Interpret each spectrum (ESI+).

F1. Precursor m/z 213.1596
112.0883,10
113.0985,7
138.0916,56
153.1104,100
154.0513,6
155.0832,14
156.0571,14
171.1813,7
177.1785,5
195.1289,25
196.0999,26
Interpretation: Tentative composition C11H21N2O2+. Much of the strong signal is not assigned to this ion. RT = 34.8 min

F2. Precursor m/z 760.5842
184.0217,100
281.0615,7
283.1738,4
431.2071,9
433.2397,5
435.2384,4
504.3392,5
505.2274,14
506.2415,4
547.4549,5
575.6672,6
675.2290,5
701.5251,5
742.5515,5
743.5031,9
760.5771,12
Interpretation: Tentative composition C42H83NO8P+. RT = 36.2 min

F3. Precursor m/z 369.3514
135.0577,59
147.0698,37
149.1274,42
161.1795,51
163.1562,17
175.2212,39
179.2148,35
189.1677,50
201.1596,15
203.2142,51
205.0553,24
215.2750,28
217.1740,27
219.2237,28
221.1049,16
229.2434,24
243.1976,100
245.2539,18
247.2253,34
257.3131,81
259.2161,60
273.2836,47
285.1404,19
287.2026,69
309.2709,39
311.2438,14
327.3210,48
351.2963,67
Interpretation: Ion formula C27H45+; adduct and structure open. A better scan would help confirm this. Much of the strong signal is not assigned to this ion. RT = 36.8 min

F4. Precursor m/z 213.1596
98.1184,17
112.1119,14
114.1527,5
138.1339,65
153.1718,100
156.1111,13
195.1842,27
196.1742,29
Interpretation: Ion formula C11H21N2O2+; adduct and structure open. A better scan would help confirm this. Much of the strong signal is not assigned to this ion. RT = 37.1 min

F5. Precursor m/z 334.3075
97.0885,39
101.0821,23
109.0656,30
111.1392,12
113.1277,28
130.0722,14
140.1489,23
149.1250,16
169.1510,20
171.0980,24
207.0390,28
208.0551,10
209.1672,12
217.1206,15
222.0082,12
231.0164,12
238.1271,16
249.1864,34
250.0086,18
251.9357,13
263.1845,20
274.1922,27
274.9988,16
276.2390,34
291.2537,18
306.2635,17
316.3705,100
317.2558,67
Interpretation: Unknown. RT = 37.2 min

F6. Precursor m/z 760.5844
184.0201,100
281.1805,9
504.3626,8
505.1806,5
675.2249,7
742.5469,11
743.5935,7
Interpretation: Tentative composition C42H83NO8P+. RT = 37.5 min

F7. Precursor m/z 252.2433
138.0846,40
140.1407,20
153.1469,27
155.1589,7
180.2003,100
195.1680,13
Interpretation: Ion formula C15H30N3+; adduct and structure open. A better scan would help confirm this. Much of the strong signal is not assigned to this ion. RT = 37.6 min

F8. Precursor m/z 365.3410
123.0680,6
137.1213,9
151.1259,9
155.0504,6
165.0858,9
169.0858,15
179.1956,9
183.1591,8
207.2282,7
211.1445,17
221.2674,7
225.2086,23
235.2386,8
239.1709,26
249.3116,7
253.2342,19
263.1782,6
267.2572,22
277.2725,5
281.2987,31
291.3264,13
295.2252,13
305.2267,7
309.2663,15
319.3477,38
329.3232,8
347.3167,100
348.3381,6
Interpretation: Ion formula C24H45O2+; adduct and structure open. A better scan would help confirm this. Much of the strong signal is not assigned to this ion. RT = 37.7 min

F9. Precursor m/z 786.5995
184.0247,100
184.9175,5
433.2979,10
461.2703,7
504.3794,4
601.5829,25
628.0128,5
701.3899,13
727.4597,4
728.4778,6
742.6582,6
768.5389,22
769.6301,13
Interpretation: Tentative composition C44H85NO8P+. RT = 37.9 min

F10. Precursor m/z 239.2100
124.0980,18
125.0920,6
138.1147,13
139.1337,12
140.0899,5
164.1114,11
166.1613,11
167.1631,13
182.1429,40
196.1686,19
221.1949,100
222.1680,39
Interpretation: Ion formula C14H27N2O+; adduct and structure open. A better scan would help confirm this. Much of the strong signal is not assigned to this ion. RT = 38.2 min

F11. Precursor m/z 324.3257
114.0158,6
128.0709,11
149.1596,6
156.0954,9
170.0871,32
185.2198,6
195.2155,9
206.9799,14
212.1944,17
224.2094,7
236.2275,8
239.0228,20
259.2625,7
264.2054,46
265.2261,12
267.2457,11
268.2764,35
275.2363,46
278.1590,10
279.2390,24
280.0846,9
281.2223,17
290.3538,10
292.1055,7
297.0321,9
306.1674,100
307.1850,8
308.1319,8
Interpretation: Tentative composition C21H42NO+. A better scan would help confirm this. RT = 38.3 min

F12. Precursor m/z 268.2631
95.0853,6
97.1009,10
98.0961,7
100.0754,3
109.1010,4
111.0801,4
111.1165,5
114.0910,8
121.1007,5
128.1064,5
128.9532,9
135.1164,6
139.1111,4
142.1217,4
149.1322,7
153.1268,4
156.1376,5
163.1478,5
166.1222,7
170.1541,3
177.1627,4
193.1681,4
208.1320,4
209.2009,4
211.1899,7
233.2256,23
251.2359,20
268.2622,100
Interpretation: Neutral losses: NH3 to 251.2359, H2O + NH3 to 233.2256. Assigned ions: 251.2359 C17H31O+, 233.2256 C17H29+, 114.0910 C6H12NO+, 98.0961 C6H12N+, 97.1009 C7H13+, 95.0853 C7H11+. Tentatively the lipid FA 17:1 amide (C17H33NO, [M+H]+). Confidence 0.69. RT = 40.3 min

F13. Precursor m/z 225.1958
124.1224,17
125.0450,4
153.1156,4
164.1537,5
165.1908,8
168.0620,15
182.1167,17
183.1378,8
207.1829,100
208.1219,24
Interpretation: Ion formula C13H25N2O+; adduct and structure open. A better scan would help confirm this. RT = 40.4 min

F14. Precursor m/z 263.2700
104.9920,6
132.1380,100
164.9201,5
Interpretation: Tentative composition C14H35N2O2+. Confidence 0.74. RT = 40.9 min

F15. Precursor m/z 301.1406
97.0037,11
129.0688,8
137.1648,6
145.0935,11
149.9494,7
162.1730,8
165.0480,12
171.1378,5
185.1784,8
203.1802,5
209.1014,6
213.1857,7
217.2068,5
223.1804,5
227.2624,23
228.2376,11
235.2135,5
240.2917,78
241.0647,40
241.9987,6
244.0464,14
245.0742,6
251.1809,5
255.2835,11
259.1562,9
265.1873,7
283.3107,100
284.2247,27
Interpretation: Main product ions: 171.1378 C10H19O2+, 129.0688 C10H9+. Tentative composition C16H22NaO4+. RT = 41.4 min

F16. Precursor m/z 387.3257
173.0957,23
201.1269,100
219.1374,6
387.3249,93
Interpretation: Fragment formulas: 219.1374 C14H19O2+, 201.1269 C14H17O+, 173.0957 C12H13O+. Tentative composition C26H43O2+. Confidence 0.64. RT = 41.5 min

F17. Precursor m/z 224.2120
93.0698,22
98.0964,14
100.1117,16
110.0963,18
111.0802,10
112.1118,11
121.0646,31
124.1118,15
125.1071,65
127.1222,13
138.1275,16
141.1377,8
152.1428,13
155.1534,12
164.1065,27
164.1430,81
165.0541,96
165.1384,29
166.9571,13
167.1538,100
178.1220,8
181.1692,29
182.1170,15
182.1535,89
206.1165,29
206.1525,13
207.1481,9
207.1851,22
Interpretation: Neutral losses: NH3 to 207.1851, C3H9N to 165.1384. Main product ions: 167.1538 C10H19N2+, 165.1384 C10H17N2+, 164.1430 C11H18N+, 125.1071 C7H13N2+. C13H26N3+; most likely C13H25N3 as [M+H]+. No structure assigned. Confidence 0.84. RT = 41.6 min.
Candidates for C13H25N3 [M+H]+, with the chance of each: CC(C)C1N2CC3(C)CN1CC(C)(C2)C3N: 11% | something else: 89%

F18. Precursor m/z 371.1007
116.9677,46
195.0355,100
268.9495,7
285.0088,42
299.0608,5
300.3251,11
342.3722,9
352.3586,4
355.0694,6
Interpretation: Likely siloxane background ion. A better scan would help confirm this. Confidence 0.93. RT = 42.7 min

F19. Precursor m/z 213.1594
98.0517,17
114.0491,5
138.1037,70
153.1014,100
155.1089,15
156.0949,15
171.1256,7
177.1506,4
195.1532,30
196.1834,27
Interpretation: C11H21N2O2+; most likely C11H20N2O2 as [M+H]+. No structure assigned. Confidence 0.86. RT = 43.1 min

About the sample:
Organism or sample type: Homo sapiens
Acquired on: LTQ Orbitrap Velos
Study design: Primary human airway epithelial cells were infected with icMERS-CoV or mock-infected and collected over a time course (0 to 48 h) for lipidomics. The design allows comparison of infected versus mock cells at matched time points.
Preparation in this study: MPLEx chloroform/methanol extraction; lipid (organic) phase analysed by LC-MS/MS on LTQ Orbitrap Velos, positive mode, HSS T3 column.
Run details: material: primary human airway epithelial cells; extract: MPLEx chloroform/methanol, organic phase; method: lipidomics, positive mode, LTQ Orbitrap Velos, HSS T3 column; time: 36 h; treatment: mock infection
Title: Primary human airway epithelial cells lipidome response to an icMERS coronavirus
